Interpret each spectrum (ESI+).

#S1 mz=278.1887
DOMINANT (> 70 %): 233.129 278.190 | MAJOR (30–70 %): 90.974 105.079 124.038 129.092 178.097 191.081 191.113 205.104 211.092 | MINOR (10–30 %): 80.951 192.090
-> Tentative composition C20H24N+. A better scan would help confirm this. Some main peaks are unassigned, so the spectrum may be mixed. Observed at 594 s.

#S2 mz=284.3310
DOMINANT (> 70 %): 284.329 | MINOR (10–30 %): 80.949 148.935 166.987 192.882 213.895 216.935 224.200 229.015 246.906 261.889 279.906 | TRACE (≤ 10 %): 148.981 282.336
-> Tentative composition C19H42N+. Some main peaks are unassigned, so the spectrum may be mixed. Observed at 587 s.

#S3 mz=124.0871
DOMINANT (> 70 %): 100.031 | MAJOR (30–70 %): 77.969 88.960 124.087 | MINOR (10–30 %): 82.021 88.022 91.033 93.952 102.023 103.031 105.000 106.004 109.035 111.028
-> Tentative composition C6H10N3+. A better scan would help confirm this. Some main peaks are unassigned, so the spectrum may be mixed. Observed at 598 s.

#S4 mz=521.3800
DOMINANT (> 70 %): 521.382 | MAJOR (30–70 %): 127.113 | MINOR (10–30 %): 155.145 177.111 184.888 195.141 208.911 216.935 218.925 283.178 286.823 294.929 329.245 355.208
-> Tentative composition C29H54NaO6+. Another ion of the same compound would help confirm this. Some main peaks are unassigned, so the spectrum may be mixed. Observed at 587 s.

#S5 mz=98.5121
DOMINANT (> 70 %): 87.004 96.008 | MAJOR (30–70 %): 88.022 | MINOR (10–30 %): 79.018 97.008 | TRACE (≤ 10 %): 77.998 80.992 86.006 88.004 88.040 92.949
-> No formula scored well. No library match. Observed at 600 s.

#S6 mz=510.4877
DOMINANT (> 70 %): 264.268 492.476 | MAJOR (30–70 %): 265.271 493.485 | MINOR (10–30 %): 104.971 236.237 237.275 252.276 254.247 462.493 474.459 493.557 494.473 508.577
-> C32H64NO3+; most likely C32H63NO3 as [M+H]+. No structure assigned. Observed at 590 s.

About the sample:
Study organism: Homo sapiens
Mass spectrometer: maXis
Preparation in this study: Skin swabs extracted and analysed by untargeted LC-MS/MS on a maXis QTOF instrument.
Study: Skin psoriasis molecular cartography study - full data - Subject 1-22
Keywords: Skin, Psoriasis
Accession: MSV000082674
